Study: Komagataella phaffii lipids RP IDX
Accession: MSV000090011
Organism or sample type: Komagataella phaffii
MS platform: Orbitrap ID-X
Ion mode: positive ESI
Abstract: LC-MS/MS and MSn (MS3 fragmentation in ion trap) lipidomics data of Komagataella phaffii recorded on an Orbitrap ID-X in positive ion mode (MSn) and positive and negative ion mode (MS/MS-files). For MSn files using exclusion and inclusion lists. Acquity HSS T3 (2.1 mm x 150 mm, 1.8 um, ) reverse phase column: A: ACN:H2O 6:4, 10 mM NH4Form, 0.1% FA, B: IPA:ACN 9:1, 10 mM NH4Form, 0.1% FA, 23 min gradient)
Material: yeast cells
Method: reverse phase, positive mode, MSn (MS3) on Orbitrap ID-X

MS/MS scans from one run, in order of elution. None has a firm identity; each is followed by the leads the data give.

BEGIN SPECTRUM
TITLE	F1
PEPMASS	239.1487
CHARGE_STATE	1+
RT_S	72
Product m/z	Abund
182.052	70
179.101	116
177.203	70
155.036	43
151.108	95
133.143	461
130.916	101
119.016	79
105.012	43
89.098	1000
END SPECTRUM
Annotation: Ion formula C10H23O6+; adduct and structure open. This scan alone may not settle the call. Some main peaks are unassigned, so the spectrum may be mixed.

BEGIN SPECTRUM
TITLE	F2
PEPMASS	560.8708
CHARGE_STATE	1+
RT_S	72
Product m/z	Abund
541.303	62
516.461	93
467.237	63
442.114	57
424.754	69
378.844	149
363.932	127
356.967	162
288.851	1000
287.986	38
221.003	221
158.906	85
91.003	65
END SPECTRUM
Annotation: Likely inorganic or metal-containing ion. (p = 0.65)

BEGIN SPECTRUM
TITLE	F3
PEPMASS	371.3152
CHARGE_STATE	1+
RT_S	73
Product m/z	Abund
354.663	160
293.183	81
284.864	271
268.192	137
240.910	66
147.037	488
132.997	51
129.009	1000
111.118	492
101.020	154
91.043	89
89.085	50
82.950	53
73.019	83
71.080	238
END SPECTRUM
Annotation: Ion formula C22H43O4+; adduct and structure open. This scan alone may not settle the call. Some main peaks are unassigned, so the spectrum may be mixed.

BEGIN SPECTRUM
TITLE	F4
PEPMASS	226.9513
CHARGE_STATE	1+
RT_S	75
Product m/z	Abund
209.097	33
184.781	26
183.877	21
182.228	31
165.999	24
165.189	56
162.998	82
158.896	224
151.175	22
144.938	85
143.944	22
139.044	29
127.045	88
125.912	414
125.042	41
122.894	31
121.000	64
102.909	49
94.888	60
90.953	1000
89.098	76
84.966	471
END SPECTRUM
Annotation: Likely inorganic or metal-containing ion. (p = 0.65)

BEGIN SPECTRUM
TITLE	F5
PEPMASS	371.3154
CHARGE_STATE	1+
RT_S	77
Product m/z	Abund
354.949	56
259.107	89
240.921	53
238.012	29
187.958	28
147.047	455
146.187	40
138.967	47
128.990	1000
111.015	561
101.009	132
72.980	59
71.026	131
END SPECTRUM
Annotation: Ion formula C22H43O4+; adduct and structure open. This scan alone may not settle the call. Some main peaks are unassigned, so the spectrum may be mixed.

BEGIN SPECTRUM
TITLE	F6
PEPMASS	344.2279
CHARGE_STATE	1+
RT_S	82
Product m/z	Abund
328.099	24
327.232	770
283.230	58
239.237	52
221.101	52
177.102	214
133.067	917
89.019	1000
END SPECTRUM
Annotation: Ion formula C14H34NO8+; adduct and structure open. This scan alone may not settle the call. Some main peaks are unassigned, so the spectrum may be mixed.

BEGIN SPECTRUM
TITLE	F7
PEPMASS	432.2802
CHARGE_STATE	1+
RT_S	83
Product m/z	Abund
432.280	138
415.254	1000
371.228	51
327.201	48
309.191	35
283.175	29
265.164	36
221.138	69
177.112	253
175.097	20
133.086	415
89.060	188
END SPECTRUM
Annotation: Likely Nonaethylene glycol, OCCOCCOCCOCCOCCOCCOCCOCCOCCO (C18H38O10, [M+NH4]+). (p = 0.86).
Peak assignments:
- 89.060 C4H9O2+ from *CCOCCO
- 133.086 C6H13O3+ from *CCOCCOCCO
- 177.112 C8H17O4+ from *CCOCCOCCOCCO
- 221.138 C10H21O5+ from *CCOCCOCCOCCOCCO
- 327.201 C14H31O8+ from *OCCOCCOCCOCCOCCOCCOCCO
- 371.228 C16H35O9+ from *OCCOCCOCCOCCOCCOCCOCCOCCO
- 415.254 C18H39O10+ (loss of NH3)
- 432.280 precursor
Possible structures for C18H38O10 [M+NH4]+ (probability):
- 0.86 Nonaethylene glycol, OCCOCCOCCOCCOCCOCCOCCOCCOCCO
- 0.14 not listed

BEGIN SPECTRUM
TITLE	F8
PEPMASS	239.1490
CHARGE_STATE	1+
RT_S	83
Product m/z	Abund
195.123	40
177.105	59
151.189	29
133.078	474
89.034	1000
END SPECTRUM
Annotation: Ion formula C10H23O6+; adduct and structure open. This scan alone may not settle the call. Some main peaks are unassigned, so the spectrum may be mixed.

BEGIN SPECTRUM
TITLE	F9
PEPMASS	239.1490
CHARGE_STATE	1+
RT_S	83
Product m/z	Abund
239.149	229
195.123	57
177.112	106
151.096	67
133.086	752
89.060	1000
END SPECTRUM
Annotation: Likely pentaethylene glycol, OCCOCCOCCOCCOCCO (C10H22O6, [M+H]+). Class: Organooxygen compounds. (p = 0.90).
Peak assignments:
- 89.060 C4H9O2+ from *CCOCCO
- 133.086 C6H13O3+ from *CCOCCOCCO
- 151.096 C6H15O4+ from *OCCOCCOCCO
- 177.112 C8H17O4+ from *CCOCCOCCOCCO
- 195.123 C8H19O5+ (loss of C2H4O)
- 239.149 precursor
Possible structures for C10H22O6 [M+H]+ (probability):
- 0.90 pentaethylene glycol, OCCOCCOCCOCCOCCO
- 0.10 not listed

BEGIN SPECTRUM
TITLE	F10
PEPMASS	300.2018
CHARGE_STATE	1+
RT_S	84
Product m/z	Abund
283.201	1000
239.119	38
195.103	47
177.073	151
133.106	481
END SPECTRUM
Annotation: Ion formula C12H30NO7+; adduct and structure open. This scan alone may not settle the call.

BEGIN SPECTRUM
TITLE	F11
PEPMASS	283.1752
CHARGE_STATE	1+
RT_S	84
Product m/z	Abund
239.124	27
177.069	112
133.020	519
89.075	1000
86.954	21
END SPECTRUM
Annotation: Ion formula C12H27O7+; adduct and structure open. This scan alone may not settle the call. Some main peaks are unassigned, so the spectrum may be mixed.

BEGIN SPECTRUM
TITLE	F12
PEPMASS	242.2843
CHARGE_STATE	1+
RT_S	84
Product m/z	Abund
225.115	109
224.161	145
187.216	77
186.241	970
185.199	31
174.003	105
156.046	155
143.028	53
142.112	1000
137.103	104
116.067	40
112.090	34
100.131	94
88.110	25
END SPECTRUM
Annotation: Ion formula probably C16H36N+. Some main peaks are unassigned, so the spectrum may be mixed.

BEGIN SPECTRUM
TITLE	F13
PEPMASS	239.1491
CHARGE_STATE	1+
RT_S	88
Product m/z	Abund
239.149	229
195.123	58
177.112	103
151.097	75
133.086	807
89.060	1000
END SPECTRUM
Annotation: Likely pentaethylene glycol, OCCOCCOCCOCCOCCO (C10H22O6, [M+H]+). (p = 0.90).
Peak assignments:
- 89.060 C4H9O2+ from *CCOCCO
- 133.086 C6H13O3+ from *CCOCCOCCO
- 151.097 C6H15O4+ from *OCCOCCOCCO
- 177.112 C8H17O4+ from *CCOCCOCCOCCO
- 195.123 C8H19O5+ (loss of C2H4O)
- 239.149 precursor
Possible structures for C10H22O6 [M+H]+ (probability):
- 0.90 pentaethylene glycol, OCCOCCOCCOCCOCCO
- 0.10 not listed

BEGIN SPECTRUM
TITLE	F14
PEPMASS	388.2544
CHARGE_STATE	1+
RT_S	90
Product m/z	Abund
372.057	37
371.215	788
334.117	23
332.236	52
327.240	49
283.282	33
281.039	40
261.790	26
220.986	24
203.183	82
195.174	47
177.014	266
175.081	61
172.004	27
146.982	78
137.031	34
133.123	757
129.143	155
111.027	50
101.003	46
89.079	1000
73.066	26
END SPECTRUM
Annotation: Ion formula C16H38NO9+; adduct and structure open. This scan alone may not settle the call.

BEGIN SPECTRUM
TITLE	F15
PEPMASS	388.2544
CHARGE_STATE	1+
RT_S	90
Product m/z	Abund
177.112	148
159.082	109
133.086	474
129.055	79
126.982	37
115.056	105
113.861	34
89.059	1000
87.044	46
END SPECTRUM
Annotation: Likely Octaethylene glycol, OCCOCCOCCOCCOCCOCCOCCOCCO (C16H34O9, [M+NH4]+). Class: Organooxygen compounds. (p = 0.90).
Peak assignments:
- 87.044 C4H7O2+
- 89.059 C4H9O2+ from *CCOCCO
- 129.055 C6H9O3+
- 133.086 C6H13O3+ from *CCOCCOCCO
- 177.112 C8H17O4+ from *CCOCCOCCOCCO
Possible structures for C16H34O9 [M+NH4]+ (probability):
- 0.90 Octaethylene glycol, OCCOCCOCCOCCOCCOCCOCCOCCO
- 0.10 not listed

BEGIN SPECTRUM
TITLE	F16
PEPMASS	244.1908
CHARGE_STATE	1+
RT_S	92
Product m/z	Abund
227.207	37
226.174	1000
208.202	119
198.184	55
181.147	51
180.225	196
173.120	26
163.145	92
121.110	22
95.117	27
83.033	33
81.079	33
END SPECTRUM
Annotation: Ion formula C13H26NO3+; adduct and structure open. Some main peaks are unassigned, so the spectrum may be mixed.

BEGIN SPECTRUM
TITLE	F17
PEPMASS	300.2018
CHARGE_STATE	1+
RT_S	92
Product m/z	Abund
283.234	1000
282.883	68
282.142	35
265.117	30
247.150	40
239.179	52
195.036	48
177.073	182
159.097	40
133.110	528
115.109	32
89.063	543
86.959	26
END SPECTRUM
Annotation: Ion formula C12H30NO7+; adduct and structure open. This scan alone may not settle the call. Some main peaks are unassigned, so the spectrum may be mixed.

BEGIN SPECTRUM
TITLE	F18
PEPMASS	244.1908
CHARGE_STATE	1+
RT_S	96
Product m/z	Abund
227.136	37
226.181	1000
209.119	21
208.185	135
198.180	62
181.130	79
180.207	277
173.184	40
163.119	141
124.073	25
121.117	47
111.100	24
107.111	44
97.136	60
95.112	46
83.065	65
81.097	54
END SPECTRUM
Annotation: Ion formula probably C13H26NO3+.

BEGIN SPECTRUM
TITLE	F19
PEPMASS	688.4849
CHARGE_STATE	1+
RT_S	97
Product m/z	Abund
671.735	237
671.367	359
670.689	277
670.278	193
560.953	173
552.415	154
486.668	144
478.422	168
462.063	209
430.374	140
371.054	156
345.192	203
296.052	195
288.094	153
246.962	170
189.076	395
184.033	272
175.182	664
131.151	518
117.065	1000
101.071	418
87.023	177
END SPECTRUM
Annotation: Low-mass fragments fit 101.071 C4H9N2O+.

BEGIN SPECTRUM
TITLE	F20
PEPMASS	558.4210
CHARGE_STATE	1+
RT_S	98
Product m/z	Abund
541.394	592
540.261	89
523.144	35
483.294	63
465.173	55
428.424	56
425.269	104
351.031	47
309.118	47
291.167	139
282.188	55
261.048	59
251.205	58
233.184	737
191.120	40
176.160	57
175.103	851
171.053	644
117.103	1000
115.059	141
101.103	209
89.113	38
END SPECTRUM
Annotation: Ion formula C27H60NO10+; adduct and structure open. This scan alone may not settle the call.

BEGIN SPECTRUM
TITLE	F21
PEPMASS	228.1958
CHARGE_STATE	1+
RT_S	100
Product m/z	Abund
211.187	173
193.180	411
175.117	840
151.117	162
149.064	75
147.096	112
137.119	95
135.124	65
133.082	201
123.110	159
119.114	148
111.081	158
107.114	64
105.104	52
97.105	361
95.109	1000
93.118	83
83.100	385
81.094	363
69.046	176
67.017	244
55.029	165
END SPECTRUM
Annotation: Ion formula probably C13H26NO2+. Some main peaks are unassigned, so the spectrum may be mixed.

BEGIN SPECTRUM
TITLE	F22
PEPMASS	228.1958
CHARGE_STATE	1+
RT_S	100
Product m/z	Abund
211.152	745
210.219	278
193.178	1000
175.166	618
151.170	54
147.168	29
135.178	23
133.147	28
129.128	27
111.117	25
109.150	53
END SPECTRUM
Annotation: Ion formula probably C13H26NO2+. This scan alone may not settle the call. Some main peaks are unassigned, so the spectrum may be mixed.
